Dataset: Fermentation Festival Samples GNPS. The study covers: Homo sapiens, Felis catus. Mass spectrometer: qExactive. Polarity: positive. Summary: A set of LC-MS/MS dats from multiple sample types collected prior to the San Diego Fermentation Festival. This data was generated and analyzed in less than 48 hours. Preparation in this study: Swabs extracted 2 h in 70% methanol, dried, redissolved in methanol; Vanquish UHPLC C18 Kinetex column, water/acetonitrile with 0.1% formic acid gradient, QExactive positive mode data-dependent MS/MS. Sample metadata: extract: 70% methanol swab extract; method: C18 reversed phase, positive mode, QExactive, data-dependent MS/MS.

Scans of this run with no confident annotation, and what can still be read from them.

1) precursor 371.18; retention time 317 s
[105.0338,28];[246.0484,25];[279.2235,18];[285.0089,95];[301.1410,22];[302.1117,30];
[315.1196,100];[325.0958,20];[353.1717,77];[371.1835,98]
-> No annotation.

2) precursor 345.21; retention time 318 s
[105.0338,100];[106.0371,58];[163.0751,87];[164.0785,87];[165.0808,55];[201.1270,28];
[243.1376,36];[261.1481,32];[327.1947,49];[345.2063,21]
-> Not annotated.

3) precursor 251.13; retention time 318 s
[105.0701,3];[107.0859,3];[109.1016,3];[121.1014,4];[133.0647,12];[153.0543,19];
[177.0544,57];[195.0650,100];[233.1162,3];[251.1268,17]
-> Probably not a sample metabolite as such: calcium adduct ion, CaC11H24O2Na+.

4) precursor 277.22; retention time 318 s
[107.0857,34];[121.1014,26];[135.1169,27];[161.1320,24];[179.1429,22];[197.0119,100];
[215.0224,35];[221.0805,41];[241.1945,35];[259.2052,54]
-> Unassigned.

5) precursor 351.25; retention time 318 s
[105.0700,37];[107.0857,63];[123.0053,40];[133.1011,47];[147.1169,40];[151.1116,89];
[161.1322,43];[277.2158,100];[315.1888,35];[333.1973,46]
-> Small ions: 151.1116 C10H15O+, 147.1169 C11H15+, 133.1011 C10H13+, 107.0857 C8H11+, 105.0700 C8H9+.

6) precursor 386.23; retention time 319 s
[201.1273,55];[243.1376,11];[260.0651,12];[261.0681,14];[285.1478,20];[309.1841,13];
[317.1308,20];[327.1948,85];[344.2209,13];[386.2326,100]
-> No confident match or formula.

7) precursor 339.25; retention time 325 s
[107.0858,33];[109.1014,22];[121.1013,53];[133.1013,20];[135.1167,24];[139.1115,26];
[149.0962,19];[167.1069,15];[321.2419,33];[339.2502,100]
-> Small ions: 139.1115 C9H15O+, 135.1167 C10H15+, 133.1013 C10H13+, 121.1013 C9H13+, 109.1014 C8H13+, 107.0858 C8H11+.

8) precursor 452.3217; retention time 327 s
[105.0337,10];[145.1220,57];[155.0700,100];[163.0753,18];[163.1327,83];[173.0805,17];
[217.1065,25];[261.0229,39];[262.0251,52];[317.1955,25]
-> Small ions: 163.1327 C8H19O3+, 155.0700 C8H11O3+, 145.1220 C8H17O2+.

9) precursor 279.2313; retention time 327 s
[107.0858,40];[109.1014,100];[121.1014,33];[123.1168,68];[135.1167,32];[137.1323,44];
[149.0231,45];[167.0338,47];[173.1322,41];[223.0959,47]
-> Small ions: 137.1323 C10H17+, 135.1167 C10H15+, 123.1168 C9H15+, 121.1014 C9H13+, 109.1014 C8H13+, 107.0858 C8H11+.

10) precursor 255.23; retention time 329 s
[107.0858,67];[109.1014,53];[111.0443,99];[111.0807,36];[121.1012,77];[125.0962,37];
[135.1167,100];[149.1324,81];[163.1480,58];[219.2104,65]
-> Small ions: 125.0962 C8H13O+.

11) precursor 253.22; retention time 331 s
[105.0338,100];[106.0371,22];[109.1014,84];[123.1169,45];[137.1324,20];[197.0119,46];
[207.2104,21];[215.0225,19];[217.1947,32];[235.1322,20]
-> No confident match or formula.

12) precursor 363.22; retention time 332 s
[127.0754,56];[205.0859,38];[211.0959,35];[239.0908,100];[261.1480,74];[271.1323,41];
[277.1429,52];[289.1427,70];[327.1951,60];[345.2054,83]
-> Small ions: 127.0754 C7H11O2+.

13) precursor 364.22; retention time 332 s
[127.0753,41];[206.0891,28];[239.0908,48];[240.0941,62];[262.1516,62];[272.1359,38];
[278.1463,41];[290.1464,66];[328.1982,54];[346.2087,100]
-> Small ions: 127.0753 C7H11O2+.

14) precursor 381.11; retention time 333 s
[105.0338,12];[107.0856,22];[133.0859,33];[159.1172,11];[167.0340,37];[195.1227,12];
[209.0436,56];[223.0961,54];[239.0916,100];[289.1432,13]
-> Small ions: 159.1172 C12H15+, 133.0859 C6H13O3+, 107.0856 C8H11+. Commonly read as 133.0859 (polyethylene glycol unit), though other structures fit.

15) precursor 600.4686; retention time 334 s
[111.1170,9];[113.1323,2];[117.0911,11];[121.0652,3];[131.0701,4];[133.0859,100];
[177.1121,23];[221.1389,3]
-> Small ions: 133.0859 C6H13O3+, 117.0911 C6H13O2+, 111.1170 C8H15+. Commonly read as 133.0859 (polyethylene glycol unit), though other structures fit.

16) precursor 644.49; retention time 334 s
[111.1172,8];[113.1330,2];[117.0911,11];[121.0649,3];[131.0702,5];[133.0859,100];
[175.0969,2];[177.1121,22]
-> Small ions: 133.0859 C6H13O3+, 131.0702 C6H11O3+, 117.0911 C6H13O2+, 111.1172 C8H15+. Commonly read as 133.0859 (polyethylene glycol unit), though other structures fit.

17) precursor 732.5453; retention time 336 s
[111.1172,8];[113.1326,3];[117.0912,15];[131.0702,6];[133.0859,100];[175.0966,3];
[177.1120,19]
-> Small ions: 133.0859 C6H13O3+, 131.0702 C6H11O3+, 117.0912 C6H13O2+, 111.1172 C8H15+. Commonly read as 133.0859 (polyethylene glycol unit), though other structures fit.

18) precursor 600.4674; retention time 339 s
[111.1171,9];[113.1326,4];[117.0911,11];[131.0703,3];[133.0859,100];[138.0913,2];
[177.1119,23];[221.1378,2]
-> Small ions: 133.0859 C6H13O3+, 117.0911 C6H13O2+, 111.1171 C8H15+. Commonly read as 133.0859 (polyethylene glycol unit), though other structures fit.

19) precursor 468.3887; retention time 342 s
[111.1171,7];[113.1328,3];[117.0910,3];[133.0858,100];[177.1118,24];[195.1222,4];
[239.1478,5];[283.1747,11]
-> Small ions: 133.0858 C6H13O3+, 111.1171 C8H15+. Commonly read as 133.0858 (polyethylene glycol unit), though other structures fit.

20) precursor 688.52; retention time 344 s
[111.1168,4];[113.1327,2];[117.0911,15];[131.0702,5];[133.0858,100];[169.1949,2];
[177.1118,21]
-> Small ions: 133.0858 C6H13O3+, 117.0911 C6H13O2+. Commonly read as 133.0858 (polyethylene glycol unit), though other structures fit.

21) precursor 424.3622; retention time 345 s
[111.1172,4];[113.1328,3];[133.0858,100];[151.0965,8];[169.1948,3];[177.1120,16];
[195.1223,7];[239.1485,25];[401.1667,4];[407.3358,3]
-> Small ions: 151.0965 C6H15O4+, 133.0858 C6H13O3+. Commonly read as 133.0858 (polyethylene glycol unit), though other structures fit.

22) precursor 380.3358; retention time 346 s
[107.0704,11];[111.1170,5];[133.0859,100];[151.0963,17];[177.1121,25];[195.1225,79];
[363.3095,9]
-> Small ions: 133.0859 C6H13O3+, 111.1170 C8H15+, 107.0704 C4H11O3+. Commonly read as 133.0859 (polyethylene glycol unit), though other structures fit.

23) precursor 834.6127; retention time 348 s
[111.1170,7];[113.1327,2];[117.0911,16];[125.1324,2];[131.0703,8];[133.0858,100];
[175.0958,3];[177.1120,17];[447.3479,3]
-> Small ions: 133.0858 C6H13O3+, 131.0703 C6H11O3+, 117.0911 C6H13O2+, 111.1170 C8H15+. Commonly read as 133.0858 (polyethylene glycol unit), though other structures fit.

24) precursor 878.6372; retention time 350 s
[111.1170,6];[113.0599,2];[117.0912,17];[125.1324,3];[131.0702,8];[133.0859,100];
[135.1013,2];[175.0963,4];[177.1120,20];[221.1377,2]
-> Small ions: 133.0859 C6H13O3+, 131.0702 C6H11O3+, 117.0912 C6H13O2+, 111.1170 C8H15+. Commonly read as 133.0859 (polyethylene glycol unit), though other structures fit.

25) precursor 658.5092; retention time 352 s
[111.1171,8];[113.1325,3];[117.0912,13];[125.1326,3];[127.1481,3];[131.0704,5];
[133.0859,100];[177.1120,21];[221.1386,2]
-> Small ions: 133.0859 C6H13O3+, 117.0912 C6H13O2+, 111.1171 C8H15+. Commonly read as 133.0859 (polyethylene glycol unit), though other structures fit.

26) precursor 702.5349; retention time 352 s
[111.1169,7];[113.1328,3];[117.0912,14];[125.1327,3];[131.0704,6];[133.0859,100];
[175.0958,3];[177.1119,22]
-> Small ions: 133.0859 C6H13O3+, 131.0704 C6H11O3+, 117.0912 C6H13O2+, 111.1169 C8H15+. Commonly read as 133.0859 (polyethylene glycol unit), though other structures fit.

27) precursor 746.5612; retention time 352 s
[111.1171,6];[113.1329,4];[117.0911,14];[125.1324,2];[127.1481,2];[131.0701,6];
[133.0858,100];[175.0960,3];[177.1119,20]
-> Small ions: 133.0858 C6H13O3+, 131.0701 C6H11O3+, 117.0911 C6H13O2+, 111.1171 C8H15+. Commonly read as 133.0858 (polyethylene glycol unit), though other structures fit.

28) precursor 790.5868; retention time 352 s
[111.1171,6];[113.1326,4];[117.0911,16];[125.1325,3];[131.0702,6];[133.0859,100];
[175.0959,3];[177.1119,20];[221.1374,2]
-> Small ions: 133.0859 C6H13O3+, 131.0702 C6H11O3+, 117.0911 C6H13O2+, 111.1171 C8H15+. Commonly read as 133.0859 (polyethylene glycol unit), though other structures fit.

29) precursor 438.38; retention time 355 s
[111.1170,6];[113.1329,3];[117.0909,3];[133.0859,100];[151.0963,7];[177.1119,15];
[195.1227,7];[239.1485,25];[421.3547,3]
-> Small ions: 133.0859 C6H13O3+, 111.1170 C8H15+. Commonly read as 133.0859 (polyethylene glycol unit), though other structures fit.

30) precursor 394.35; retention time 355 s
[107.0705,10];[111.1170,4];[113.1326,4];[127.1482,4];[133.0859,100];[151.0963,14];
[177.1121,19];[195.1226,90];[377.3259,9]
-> Small ions: 133.0859 C6H13O3+, 107.0705 C4H11O3+. Commonly read as 133.0859 (polyethylene glycol unit), though other structures fit.

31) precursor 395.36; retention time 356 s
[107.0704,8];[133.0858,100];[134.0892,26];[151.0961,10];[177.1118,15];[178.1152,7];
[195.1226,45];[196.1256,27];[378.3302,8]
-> Small ions: 133.0858 C6H13O3+, 107.0704 C4H11O3+. Commonly read as 133.0858 (polyethylene glycol unit), though other structures fit.

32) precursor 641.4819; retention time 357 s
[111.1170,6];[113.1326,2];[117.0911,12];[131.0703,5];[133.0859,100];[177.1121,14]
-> Small ions: 133.0859 C6H13O3+, 131.0703 C6H11O3+, 117.0911 C6H13O2+, 111.1170 C8H15+. Commonly read as 133.0859 (polyethylene glycol unit), though other structures fit.

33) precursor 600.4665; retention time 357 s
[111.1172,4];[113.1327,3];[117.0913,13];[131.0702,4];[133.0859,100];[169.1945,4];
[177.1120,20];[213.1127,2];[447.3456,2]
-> Small ions: 133.0859 C6H13O3+, 117.0913 C6H13O2+. Commonly read as 133.0859 (polyethylene glycol unit), though other structures fit.

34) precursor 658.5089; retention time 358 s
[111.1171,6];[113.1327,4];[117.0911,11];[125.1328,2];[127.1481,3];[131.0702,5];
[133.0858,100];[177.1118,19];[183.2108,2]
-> Small ions: 133.0858 C6H13O3+, 117.0911 C6H13O2+, 111.1171 C8H15+. Commonly read as 133.0858 (polyethylene glycol unit), though other structures fit.
